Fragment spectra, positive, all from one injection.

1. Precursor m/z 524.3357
524.3307;94 "C25H51NO8P+ precursor"
522.3110;62
507.2969;53
489.2897;69
481.1904;52
466.3118;62
466.2531;91 "C21H41NO8P+ loss of C4H10"
465.2451;320
463.2608;178
405.2255;93
403.2440;125 "C17H40O8P+"
355.3121;50
354.3085;63
353.3057;423 "C22H41O3+"
353.2672;72 "C21H37O4+"
342.1176;56
314.2728;191
313.2711;1000 "C19H37O3+"
287.2344;77 "C20H31O+"
280.2230;72 "C17H30NO2+"
269.1372;71 "C14H21O5+"
243.1509;49
203.1747;161
197.1332;59
163.1481;63 "C12H19+"
149.0981;90
145.1026;49
141.0896;56 "C8H13O2+"
135.0421;62 "C8H7O2+"
133.0998;100 "C10H13+"
131.0826;53
125.0938;52 "C8H13O+"
121.0997;80 "C9H13+"
120.0866;47
114.0890;115
105.0723;49
Which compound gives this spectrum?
Ion formula probably C25H51NO8P+. (p = 0.58). Observed at 6.0 min.

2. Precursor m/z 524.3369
524.3425;213
521.2611;46
496.8590;44
471.3163;46
466.2557;90 "C21H41NO8P+ loss of C4H10"
465.2491;89
464.2667;115
463.2657;213
405.2258;116
404.2453;42
403.2468;144
397.2736;42
354.3047;191
353.3030;461 "C22H41O3+"
345.2006;72 "C14H34O7P+"
343.2280;163
314.2773;310
313.2741;1000
285.2192;52 "C20H29O+"
285.1767;47
232.1302;44 "C14H18NO2+"
212.0646;186
203.1785;130 "C15H23+"
177.1063;79
147.0808;48 "C10H11O+"
135.1097;100
133.0844;59 "C6H13O3+"
125.0984;50
123.1161;48 "C9H15+"
121.0980;66
119.0836;115 "C9H11+"
119.0623;47
114.0940;83
113.0959;47 "C7H13O+"
109.1003;65 "C8H13+"
83.0855;60 "C6H11+"
Which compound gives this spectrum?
[M+H]+ of C25H50NO8P; a weak lead is CCCCCCCCCCCCCCCC(=O)OCC(O)COP(=O)(O)OCCNC(=O)CCC or something close to it. Likely class: Glycerophospholipids. A better scan would help confirm this. (p = 0.56). Observed at 6.0 min.
Structure candidates for C25H50NO8P [M+H]+, most likely first: 56% CCCCCCCCCCCCCCCC(=O)OCC(O)COP(=O)(O)OCCNC(=O)CCC; 44% something else

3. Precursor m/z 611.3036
611.3038;1000 "C29H48NaO12+ precursor"
609.3265;177
553.2857;11
552.2870;59
552.2274;11
551.2820;161
549.2990;30 "C28H46NaO9+ loss of CH2O3"
549.2355;9
492.2568;21
491.2639;93 "C27H39O8+"
490.2904;8
489.2850;23
432.2395;24
431.2389;40 "C23H36NaO6+"
371.2170;58 "C21H32NaO4+"
311.2008;13 "C21H27O2+"
247.2057;8 "C17H27O+"
230.1933;10
229.1944;46 "C17H25+"
226.1187;8
210.1221;10
199.1243;9
188.1081;13
187.1433;8
174.1339;8
173.1297;32
159.1172;13 "C12H15+"
147.1147;29
145.1000;10 "C11H13+"
135.1160;22 "C10H15+"
133.0992;13
131.0821;8
121.1027;8
119.0849;10 "C9H11+"
93.0681;12
89.0588;15 "C4H9O2+"
Annotation?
Ion formula probably C29H48NaO12+. A better scan would help confirm this. (p = 0.80). Observed at 6.0 min.

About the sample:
Sample origin: Homo sapiens
Mass spectrometer: maXis impact HD
Sample: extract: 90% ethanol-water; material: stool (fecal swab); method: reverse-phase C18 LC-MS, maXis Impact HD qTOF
Dataset: American Gut Phase 1 - Metabolomics
Keywords: human, stool, fecal, metabolome
